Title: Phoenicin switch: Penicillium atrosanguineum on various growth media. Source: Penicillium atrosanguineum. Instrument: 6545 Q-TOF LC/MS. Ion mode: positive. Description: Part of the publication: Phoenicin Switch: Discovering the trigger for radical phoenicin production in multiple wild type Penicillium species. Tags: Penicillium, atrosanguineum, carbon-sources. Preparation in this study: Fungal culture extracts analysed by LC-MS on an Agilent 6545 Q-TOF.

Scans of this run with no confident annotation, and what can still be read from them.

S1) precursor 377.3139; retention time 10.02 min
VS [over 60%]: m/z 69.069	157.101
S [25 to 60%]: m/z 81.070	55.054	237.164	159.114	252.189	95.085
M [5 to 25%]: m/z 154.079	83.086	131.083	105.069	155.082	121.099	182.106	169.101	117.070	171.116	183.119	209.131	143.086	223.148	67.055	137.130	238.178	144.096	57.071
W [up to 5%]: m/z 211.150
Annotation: By mass alone: 169.101 C13H13+, 157.101 C12H13+, 143.086 C11H11+, 117.070 C9H9+, 105.069 C8H9+, 95.085 C7H11+, 83.086 C6H11+, 81.070 C6H9+, 69.069 C5H9+, 57.071 C4H9+, 55.054 C4H7+. Formula candidates: C23H41N2O2+ (score 0.18, explains 61%).

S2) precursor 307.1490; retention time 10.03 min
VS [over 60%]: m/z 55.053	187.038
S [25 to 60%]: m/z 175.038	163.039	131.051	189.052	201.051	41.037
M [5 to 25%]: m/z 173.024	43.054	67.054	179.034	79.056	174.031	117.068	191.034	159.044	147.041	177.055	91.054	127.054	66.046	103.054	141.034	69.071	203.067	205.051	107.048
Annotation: By mass alone: 127.054 C10H7+, 103.054 C8H7+, 91.054 C7H7+, 67.054 C5H7+, 55.053 C4H7+, 43.054 C3H7+.

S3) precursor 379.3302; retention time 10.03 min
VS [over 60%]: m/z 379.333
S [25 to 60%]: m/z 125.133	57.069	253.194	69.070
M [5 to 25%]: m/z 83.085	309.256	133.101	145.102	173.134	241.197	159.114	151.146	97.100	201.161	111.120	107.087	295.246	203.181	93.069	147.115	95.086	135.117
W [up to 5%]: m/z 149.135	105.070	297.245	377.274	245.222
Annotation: By mass alone: 145.102 C11H13+, 135.117 C10H15+, 133.101 C10H13+, 125.133 C9H17+, 105.070 C8H9+, 95.086 C7H11+, 93.069 C7H9+, 83.085 C6H11+, 69.070 C5H9+, 57.069 C4H9+. Formula candidates: C23H43N2O2+ (score 0.37, explains 46%).

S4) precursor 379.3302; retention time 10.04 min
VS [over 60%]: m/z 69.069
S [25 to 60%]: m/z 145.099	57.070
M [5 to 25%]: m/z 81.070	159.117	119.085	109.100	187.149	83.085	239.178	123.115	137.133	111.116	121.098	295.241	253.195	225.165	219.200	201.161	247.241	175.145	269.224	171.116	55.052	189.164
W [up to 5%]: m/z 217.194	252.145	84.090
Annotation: By mass alone: 159.117 C12H15+, 119.085 C9H11+, 111.116 C8H15+, 83.085 C6H11+, 81.070 C6H9+, 69.069 C5H9+, 57.070 C4H9+.

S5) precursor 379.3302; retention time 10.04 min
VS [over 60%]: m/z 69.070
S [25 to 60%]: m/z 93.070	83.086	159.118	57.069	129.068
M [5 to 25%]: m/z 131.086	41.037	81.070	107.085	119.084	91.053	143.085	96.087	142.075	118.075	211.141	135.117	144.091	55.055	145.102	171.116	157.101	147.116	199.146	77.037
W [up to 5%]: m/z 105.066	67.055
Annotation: By mass alone: 157.101 C12H13+, 145.102 C11H13+, 143.085 C11H11+, 135.117 C10H15+, 131.086 C10H11+, 107.085 C8H11+, 93.070 C7H9+, 83.086 C6H11+, 81.070 C6H9+, 69.070 C5H9+, 57.069 C4H9+, 55.055 C4H7+. Formula candidates: C23H43N2O2+ (score 0.25, explains 56%).

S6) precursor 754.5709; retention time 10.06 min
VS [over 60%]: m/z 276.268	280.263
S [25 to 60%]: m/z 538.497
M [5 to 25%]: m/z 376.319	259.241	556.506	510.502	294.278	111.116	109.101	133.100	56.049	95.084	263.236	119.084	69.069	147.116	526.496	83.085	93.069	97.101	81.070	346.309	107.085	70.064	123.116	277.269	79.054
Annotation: Formula candidates: C43H81NO7P+ (score 0.58, explains 92%). The first would be C43H80NO7P as [M+H]+. If C43H81NO7P+: fragments: 556.506 C37H66NO2+, 538.497 C37H64NO+, 526.496 C36H64NO+, 510.502 C36H64N+, 376.319 C24H42NO2+, 346.309 C23H40NO+, 294.278 C19H36NO+, 280.263 C18H34NO+, 276.268 C19H34N+, 263.236 C18H31O+, 259.241 C19H31+, 147.116 C11H15+, 133.100 C10H13+, 123.116 C9H15+, 111.116 C8H15+, 109.101 C8H13+, 107.085 C8H11+, 97.101 C7H13+, 93.069 C7H9+, 83.085 C6H11+, 81.070 C6H9+, 79.054 C6H7+, 70.064 C4H8N+, 69.069 C5H9+, 56.049 C3H6N+.

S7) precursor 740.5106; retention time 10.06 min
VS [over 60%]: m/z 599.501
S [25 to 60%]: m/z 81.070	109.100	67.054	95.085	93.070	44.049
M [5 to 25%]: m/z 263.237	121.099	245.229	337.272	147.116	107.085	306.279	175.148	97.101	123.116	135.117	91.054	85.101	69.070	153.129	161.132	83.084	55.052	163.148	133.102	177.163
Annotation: By mass alone: 163.148 C12H19+, 161.132 C12H17+, 135.117 C10H15+, 133.102 C10H13+, 123.116 C9H15+, 107.085 C8H11+, 97.101 C7H13+, 95.085 C7H11+, 93.070 C7H9+, 91.054 C7H7+, 85.101 C6H13+, 81.070 C6H9+, 69.070 C5H9+, 67.054 C5H7+, 44.049 C2H6N+. Formula candidates: C44H70NO8+ (score 0.11, explains 91%).

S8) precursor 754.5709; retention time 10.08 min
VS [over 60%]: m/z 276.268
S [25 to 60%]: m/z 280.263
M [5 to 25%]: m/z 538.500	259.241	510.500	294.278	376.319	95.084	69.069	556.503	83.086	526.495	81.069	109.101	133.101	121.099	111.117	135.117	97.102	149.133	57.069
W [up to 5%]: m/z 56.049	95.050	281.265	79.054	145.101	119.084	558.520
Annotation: Formula candidates: C43H81NO7P+ (score 0.57, explains 97%). The first would be C43H80NO7P as [M+H]+. If C43H81NO7P+: peaks explained: 538.500 C37H64NO+, 376.319 C24H42NO2+, 294.278 C19H36NO+, 280.263 C18H34NO+, 276.268 C19H34N+, 259.241 C19H31+, 149.133 C11H17+, 145.101 C11H13+, 135.117 C10H15+, 133.101 C10H13+, 111.117 C8H15+, 109.101 C8H13+, 97.102 C7H13+, 95.084 C7H11+, 95.050 C6H7O+, 83.086 C6H11+, 81.069 C6H9+, 79.054 C6H7+, 69.069 C5H9+, 56.049 C3H6N+.

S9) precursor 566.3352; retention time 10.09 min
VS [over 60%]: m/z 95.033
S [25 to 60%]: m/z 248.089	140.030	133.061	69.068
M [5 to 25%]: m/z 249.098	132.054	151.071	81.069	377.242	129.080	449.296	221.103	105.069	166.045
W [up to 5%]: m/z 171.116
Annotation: By mass alone: 105.069 C8H9+, 81.069 C6H9+.

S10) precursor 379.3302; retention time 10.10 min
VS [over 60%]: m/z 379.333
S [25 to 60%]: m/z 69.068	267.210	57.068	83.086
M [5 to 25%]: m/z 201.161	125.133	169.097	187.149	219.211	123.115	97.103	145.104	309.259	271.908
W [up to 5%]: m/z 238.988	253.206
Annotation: By mass alone: 125.133 C9H17+, 83.086 C6H11+.

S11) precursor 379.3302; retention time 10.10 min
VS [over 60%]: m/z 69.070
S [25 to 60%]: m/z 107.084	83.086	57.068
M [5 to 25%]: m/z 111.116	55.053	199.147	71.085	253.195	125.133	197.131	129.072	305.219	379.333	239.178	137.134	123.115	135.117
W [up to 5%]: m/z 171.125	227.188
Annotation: By mass alone: 135.117 C10H15+, 125.133 C9H17+, 111.116 C8H15+, 83.086 C6H11+, 71.085 C5H11+, 69.070 C5H9+.

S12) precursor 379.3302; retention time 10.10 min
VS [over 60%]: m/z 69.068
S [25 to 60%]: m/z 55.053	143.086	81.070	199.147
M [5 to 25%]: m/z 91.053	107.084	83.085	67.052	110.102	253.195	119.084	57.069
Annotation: By mass alone: 143.086 C11H11+, 83.085 C6H11+, 81.070 C6H9+, 57.069 C4H9+.

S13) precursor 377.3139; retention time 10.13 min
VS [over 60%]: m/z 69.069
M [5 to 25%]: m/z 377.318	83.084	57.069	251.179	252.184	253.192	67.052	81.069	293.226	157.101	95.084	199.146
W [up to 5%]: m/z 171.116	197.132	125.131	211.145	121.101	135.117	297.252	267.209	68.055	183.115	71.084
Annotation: By mass alone: 157.101 C12H13+, 83.084 C6H11+, 81.069 C6H9+, 69.069 C5H9+, 57.069 C4H9+. Formula candidates: C23H41N2O2+ (score 0.33, explains 73%).

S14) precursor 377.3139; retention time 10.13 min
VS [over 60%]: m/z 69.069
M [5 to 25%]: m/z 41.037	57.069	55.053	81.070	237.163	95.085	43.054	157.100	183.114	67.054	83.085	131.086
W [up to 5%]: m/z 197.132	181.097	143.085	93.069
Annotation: By mass alone: 131.086 C10H11+, 95.085 C7H11+, 83.085 C6H11+, 81.070 C6H9+, 69.069 C5H9+, 67.054 C5H7+, 43.054 C3H7+. Formula candidates: C23H41N2O2+ (score 0.32, explains 68%).

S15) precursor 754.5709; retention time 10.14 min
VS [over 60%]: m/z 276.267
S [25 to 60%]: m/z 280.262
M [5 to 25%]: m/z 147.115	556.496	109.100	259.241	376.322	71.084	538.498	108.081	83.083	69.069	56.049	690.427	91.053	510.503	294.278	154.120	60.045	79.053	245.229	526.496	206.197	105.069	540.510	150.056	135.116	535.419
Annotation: By mass alone: 135.116 C10H15+, 109.100 C8H13+, 108.081 C7H10N+, 105.069 C8H9+, 69.069 C5H9+, 60.045 C2H6NO+, 56.049 C3H6N+. Formula candidates: C41H82NNaO7P+ (score 0.22, explains 87%).

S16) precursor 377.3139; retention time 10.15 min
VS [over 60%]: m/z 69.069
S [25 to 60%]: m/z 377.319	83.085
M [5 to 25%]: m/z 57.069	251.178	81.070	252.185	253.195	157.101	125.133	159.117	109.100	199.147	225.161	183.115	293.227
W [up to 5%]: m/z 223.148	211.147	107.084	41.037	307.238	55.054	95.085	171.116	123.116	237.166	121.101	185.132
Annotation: By mass alone: 159.117 C12H15+, 157.101 C12H13+, 125.133 C9H17+, 83.085 C6H11+, 81.070 C6H9+, 69.069 C5H9+, 57.069 C4H9+. Formula candidates: C23H41N2O2+ (score 0.24, explains 67%).

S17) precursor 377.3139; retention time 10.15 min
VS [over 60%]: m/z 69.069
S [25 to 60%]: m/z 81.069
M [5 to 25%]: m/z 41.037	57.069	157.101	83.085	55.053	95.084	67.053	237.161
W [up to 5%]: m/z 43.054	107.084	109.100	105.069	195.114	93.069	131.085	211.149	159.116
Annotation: By mass alone: 157.101 C12H13+, 83.085 C6H11+, 81.069 C6H9+, 69.069 C5H9+, 57.069 C4H9+, 55.053 C4H7+. Formula candidates: C23H41N2O2+ (score 0.26, explains 70%).

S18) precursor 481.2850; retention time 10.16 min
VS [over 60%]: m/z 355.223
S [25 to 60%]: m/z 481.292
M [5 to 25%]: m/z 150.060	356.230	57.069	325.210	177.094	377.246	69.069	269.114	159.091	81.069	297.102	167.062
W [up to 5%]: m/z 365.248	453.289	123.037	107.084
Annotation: By mass alone: 159.091 C10H11N2+, 81.069 C6H9+, 57.069 C4H9+.

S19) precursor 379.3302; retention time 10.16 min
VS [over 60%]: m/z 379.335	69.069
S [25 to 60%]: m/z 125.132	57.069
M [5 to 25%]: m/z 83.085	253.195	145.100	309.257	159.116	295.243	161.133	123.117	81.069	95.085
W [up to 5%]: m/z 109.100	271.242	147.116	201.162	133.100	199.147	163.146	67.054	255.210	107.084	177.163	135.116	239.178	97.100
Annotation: By mass alone: 161.133 C12H17+, 159.116 C12H15+, 125.132 C9H17+, 123.117 C9H15+, 95.085 C7H11+, 83.085 C6H11+, 81.069 C6H9+, 69.069 C5H9+, 67.054 C5H7+, 57.069 C4H9+. Formula candidates: C23H43N2O2+ (score 0.47, explains 74%).
